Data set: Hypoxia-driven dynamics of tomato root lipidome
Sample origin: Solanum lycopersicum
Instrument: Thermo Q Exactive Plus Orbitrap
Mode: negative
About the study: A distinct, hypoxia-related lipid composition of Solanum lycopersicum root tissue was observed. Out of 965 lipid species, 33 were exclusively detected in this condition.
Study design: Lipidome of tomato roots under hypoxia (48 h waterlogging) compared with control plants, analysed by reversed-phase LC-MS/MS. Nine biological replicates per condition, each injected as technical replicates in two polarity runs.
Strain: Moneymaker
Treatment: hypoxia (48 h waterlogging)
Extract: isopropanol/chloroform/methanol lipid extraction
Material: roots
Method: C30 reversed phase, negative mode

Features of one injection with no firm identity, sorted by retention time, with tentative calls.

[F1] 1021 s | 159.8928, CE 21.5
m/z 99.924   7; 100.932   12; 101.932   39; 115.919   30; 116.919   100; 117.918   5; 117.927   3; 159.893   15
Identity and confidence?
Likely inorganic or metal-containing ion. (p = 0.80) The spectrum may be mixed.

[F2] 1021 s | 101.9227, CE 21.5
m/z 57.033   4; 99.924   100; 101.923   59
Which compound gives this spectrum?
Likely inorganic or metal-containing ion. A better scan would help confirm this. (p = 0.78) The spectrum may be mixed.

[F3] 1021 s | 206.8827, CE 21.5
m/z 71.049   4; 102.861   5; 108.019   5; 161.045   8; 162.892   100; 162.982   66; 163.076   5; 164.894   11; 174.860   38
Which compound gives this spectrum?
Likely inorganic or metal-containing ion. (p = 0.80) The spectrum may be mixed.

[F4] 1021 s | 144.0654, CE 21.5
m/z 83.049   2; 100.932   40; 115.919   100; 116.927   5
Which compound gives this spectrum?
Likely inorganic or metal-containing ion. (p = 0.80)

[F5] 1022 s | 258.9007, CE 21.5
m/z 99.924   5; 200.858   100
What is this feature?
Likely inorganic or metal-containing ion. A better scan would help confirm this. (p = 0.78)

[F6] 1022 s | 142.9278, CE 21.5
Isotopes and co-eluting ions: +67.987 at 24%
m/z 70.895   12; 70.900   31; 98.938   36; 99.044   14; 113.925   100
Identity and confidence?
Likely inorganic or metal-containing ion. (p = 0.80)

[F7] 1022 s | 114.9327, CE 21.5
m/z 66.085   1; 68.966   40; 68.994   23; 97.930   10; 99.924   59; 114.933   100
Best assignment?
Likely inorganic or metal-containing ion. (p = 0.80)

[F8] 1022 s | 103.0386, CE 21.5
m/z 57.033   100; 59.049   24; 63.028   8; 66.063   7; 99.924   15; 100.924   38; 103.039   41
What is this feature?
Mass differences fit CO2 to 59.049, CH2O2 to 57.033.
